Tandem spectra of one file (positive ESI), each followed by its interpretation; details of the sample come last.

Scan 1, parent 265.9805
strong (>30%): 117.0567 [C8H7N+•] 143.0722 [C10H9N+•] 223.9697 [C9H7BrNO+ loss of C2H2O]
medium (5-30%): 145.0516 [C9H7NO+•] 169.0515 195.9748 [C8H7BrN+ loss of C3H2O2] 265.9800 [C11H9BrNO2+ (precursor)]
weak (<5%): 141.0567 144.0439 159.0671 187.0620 219.9748 220.9825 247.9697
Assignment: Ion C11H9BrNO2+, likely [M+H]+ of C11H8BrNO2; structure open. Estimated probability 0.73. tR 621 s.

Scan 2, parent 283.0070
strong (>30%): 117.0567 [C8H7N+•] 223.9698 [C9H7BrNO+ loss of C2H5NO] 265.9802 [C11H9BrNO2+ loss of NH3]
medium (5-30%): 143.0723 [C10H9N+•] 145.0515 158.0832 195.9751 [C8H7BrN+ loss of C3H5NO2] 237.0014 [C10H10BrN2+ loss of CH2O2]
weak (<5%): 131.0725 134.0957 169.0516 187.0622 209.9906 [C9H9BrN+ loss of C2H3NO2] 268.9775
Assignment: [M+H]+ of C11H11BrN2O2; a weak lead is 5-Bromo-tryptophan, NC(Cc1c[nH]c2ccc(Br)cc12)C(=O)O or something close to it. Likely class: Indoles and derivatives. Estimated probability 0.51. tR 621 s.
Ranked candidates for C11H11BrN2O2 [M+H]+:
22% 5-Bromo-tryptophan, NC(Cc1c[nH]c2ccc(Br)cc12)C(=O)O
18% 2-amino-3-(6-bromo-1H-indol-3-yl)propanoic acid, NC(Cc1c[nH]c2cc(Br)ccc12)C(=O)O
60% not listed

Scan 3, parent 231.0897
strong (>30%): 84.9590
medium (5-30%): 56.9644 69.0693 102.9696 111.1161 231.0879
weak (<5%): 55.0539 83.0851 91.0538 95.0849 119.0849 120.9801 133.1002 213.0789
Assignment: Likely calcium adduct ion: CaC9H19O4+. Estimated probability 0.54. tR 621 s.

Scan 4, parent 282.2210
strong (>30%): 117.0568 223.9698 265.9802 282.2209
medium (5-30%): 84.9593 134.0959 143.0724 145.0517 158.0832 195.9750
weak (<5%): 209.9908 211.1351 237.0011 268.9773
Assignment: The ion is C20H28N+. A better scan would help confirm this. Much of the strong signal is not assigned to this ion. tR 622 s.

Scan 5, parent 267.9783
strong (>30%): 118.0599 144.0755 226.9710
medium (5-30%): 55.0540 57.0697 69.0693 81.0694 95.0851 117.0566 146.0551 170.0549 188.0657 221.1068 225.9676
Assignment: Mass differences fit C2H2O to 225.9676. Fragments with one fitting formula: 57.0697 C4H9+, 55.0540 C4H7+. tR 622 s.

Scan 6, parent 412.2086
strong (>30%): 104.1063 [C5H14NO+] 184.0726 [C5H15NO4P+]
medium (5-30%): 60.0804 [C3H10N+] 86.0957 [C5H12N+] 109.1004 [C8H13+] 124.9993 [C2H6O4P+] 412.2119
weak (<5%): 136.1671 184.0443 258.2299 349.9794 364.7277 394.1959
Assignment: Tentatively the lipid LPC 9:1;O (C17H34NO8P, [M+H]+). Estimated probability 0.75. tR 622 s.

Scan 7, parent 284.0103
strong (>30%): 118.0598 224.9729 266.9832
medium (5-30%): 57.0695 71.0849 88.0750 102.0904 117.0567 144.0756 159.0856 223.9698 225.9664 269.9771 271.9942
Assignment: The ion is C11H12BrN2O2+. What was isolated is the M+1 isotope of that ion. tR 623 s.

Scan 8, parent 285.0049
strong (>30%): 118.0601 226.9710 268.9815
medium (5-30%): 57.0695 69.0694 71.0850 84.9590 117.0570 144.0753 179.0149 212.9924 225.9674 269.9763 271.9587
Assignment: Fragments with one fitting formula: 71.0850 C5H11+, 69.0694 C5H9+, 57.0695 C4H9+. tR 623 s.

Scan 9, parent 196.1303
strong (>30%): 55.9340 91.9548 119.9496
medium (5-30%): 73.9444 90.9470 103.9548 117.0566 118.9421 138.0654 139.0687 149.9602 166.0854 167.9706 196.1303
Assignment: Fragments with one fitting formula: 138.0654 C6H8N3O+. tR 624 s.

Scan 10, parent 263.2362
strong (>30%): 67.0537 [C5H7+] 81.0692 [C6H9+] 84.9590 95.0849 [C7H11+]
medium (5-30%): 55.0538 [C4H7+] 57.0696 [C4H9+] 69.0694 [C5H9+] 79.0536 [C6H7+] 93.0694 [C7H9+] 105.0691 [C8H9+] 109.1003 [C8H13+] 121.1005 [C9H13+] 133.1006 [C10H13+] 263.2354 [C18H31O+ (precursor)]
Assignment: The ion is C18H31O+. Estimated probability 1.00. tR 625 s.

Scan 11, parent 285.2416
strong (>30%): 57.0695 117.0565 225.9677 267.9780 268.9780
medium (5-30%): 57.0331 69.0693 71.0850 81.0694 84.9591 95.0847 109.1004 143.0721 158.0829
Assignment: Best ion formula, uncertain: C17H33O3+. Much of the strong signal is not assigned to this ion. tR 625 s.

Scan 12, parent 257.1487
strong (>30%): 84.0436 [C4H6NO+] 84.9589 130.0489 [C5H8NO3+]
medium (5-30%): 55.0538 [C4H7+] 57.0694 [C4H9+] 69.0694 [C5H9+] 83.0598 [C4H7N2+] 83.0848 [C6H11+] 88.0753 [C4H10NO+] 95.0847 [C7H11+] 108.0434 [C6H6NO+] 129.0651 [C5H9N2O2+] 147.0756 [C5H11N2O3+] 228.9999
Assignment: Best ion formula, uncertain: C12H21N2O4+. This spectrum alone may not be enough to confirm it. Estimated probability 0.66. tR 626 s.
Ranked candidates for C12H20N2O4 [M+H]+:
10% N(2)-[(2E)-3-methylhex-2-enoyl]-glutamine, CCCC(C)=CC(=O)NC(CCC(N)=O)C(=O)O
90% not listed

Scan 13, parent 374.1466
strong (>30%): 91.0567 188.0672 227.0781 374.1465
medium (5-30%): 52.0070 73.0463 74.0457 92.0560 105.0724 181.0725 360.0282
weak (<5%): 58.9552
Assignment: The ion is C20H21N3NaO3+. tR 626 s.

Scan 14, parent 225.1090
strong (>30%): 55.0538 [C4H7+] 56.9643 57.0693 [C4H9+] 67.0539 [C5H7+] 79.0534 [C6H7+] 81.0691 [C6H9+] 84.9590 93.0692 [C7H9+] 95.0849 [C7H11+] 179.0690 209.0108 225.1083 [C10H18NaO4+ (precursor)]
medium (5-30%): 71.0485 [C4H7O+] 83.0849 [C6H11+]
Assignment: Best ion formula, uncertain: C10H18NaO4+. Estimated probability 0.54. tR 627 s.

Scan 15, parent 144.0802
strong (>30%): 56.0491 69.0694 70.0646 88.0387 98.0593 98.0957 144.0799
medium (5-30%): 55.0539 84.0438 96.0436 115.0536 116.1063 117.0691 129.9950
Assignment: The ion is C10H10N+. A better scan would help confirm this. tR 627 s.

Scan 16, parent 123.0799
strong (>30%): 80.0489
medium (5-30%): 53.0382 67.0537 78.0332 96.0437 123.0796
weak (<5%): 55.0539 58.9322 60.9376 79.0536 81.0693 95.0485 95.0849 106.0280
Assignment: Best ion formula, uncertain: C8H11O+. Another ion of the same compound would help confirm this. Much of the strong signal is not assigned to this ion. tR 628 s.

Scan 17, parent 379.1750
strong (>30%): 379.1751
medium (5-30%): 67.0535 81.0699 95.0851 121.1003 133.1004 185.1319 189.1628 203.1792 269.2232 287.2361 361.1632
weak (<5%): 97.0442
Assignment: Mass differences fit H2O to 361.1632. Fragments with one fitting formula: 133.1004 C10H13+, 121.1003 C9H13+, 95.0851 C7H11+, 67.0535 C5H7+. tR 628 s.

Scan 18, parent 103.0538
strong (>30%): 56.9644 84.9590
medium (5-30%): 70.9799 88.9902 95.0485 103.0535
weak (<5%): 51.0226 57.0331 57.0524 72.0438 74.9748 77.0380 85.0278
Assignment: The ion is C8H7+. May be an in-source fragment. Much of the strong signal is not assigned to this ion. tR 630 s.

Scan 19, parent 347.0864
strong (>30%): 223.0575 252.0601 [C12H12O6+•]
medium (5-30%): 56.0673 61.9763 222.0548 251.0564 [C15H9NO3+•]
weak (<5%): 66.0219
Assignment: [M+H]+ of C16H14N2O7; a weak lead is COC(=O)c1c(C)nc(CO)c(C(=O)O)c1-c1ccccc1[N+](=O)[O-] or something close to it. Likely class: Benzene and substituted derivatives. A better scan would help confirm this. Estimated probability 0.52. tR 630 s.
Ranked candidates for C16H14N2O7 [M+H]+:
28% COC(=O)c1c(C)nc(CO)c(C(=O)O)c1-c1ccccc1[N+](=O)[O-]
3% COC(=O)c1c(C)nc(CO)c(C(=O)O)c1-c1cccc([N+](=O)[O-])c1 (in silico)
69% not listed

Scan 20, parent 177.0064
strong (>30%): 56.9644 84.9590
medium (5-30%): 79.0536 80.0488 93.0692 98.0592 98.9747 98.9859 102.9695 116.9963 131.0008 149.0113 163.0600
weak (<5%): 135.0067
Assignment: Likely calcium adduct ion: CaC4H9O5+. Estimated probability 0.90. tR 630 s.

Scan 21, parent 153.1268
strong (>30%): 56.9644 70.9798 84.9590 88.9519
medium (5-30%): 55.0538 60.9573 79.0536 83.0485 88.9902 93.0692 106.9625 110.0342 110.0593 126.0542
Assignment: Ion C10H17O+, likely [M+H]+ of C10H16O; structure open. Much of the strong signal is not assigned to this ion. tR 631 s.

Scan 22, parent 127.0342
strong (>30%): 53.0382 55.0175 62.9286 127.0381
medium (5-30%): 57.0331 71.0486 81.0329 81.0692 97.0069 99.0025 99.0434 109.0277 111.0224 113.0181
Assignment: Mass differences fit C2H4 to 99.0025. Fragments with one fitting formula: 71.0486 C4H7O+, 57.0331 C3H5O+. tR 631 s.

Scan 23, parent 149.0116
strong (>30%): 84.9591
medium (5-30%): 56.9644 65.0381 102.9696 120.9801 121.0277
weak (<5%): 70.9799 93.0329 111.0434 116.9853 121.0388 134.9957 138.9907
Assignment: Likely calcium adduct ion: CaC3H9O4+. A better scan would help confirm this. Estimated probability 0.94. tR 631 s.

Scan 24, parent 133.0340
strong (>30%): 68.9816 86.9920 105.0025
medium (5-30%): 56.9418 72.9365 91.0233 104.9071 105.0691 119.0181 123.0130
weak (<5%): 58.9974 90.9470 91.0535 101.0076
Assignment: Likely magnesium adduct ion: MgC3H9O4+. Estimated probability 0.97. tR 631 s.

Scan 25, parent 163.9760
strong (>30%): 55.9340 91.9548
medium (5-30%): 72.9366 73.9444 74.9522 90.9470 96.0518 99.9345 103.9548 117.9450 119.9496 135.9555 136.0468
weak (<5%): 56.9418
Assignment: Reads as inorganic or metal-containing ion. Estimated probability 0.80. tR 631 s.

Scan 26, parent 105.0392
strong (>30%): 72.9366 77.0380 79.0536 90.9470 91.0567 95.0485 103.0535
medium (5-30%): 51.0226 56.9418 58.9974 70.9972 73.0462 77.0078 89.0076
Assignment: Mass differences fit C2H4 to 77.0078, C2H6O to 58.9974. tR 631 s.

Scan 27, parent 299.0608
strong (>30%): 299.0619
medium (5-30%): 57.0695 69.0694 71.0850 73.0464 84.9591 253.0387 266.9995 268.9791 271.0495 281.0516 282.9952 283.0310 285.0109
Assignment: Fragments with one fitting formula: 71.0850 C5H11+, 69.0694 C5H9+, 57.0695 C4H9+. tR 632 s.

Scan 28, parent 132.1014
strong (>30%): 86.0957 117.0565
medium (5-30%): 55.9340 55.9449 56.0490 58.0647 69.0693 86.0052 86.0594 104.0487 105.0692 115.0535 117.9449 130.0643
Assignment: [M+H]+ of C6H13NO2; a weak lead is Isoleucine, CCC(C)C(N)C(=O)O or something close to it. tR 632 s.

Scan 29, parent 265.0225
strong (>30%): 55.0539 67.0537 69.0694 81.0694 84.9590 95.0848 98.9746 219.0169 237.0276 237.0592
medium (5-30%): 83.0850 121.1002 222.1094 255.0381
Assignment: Mass differences fit CO to 237.0276, CH2O2 to 219.0169, C6H12O6 to 84.9590. Fragments with one fitting formula: 55.0539 C4H7+. tR 633 s.

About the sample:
Sample origin: Homo sapiens
Instrument: Orbitrap Fusion Lumos
Study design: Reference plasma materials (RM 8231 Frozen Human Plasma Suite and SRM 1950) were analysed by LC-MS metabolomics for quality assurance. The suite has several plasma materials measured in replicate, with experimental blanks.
Method: C18 HSS T3, positive mode
Extract: cold ethanol protein precipitation
Material: plasma (NIST SRM 1950)
Project: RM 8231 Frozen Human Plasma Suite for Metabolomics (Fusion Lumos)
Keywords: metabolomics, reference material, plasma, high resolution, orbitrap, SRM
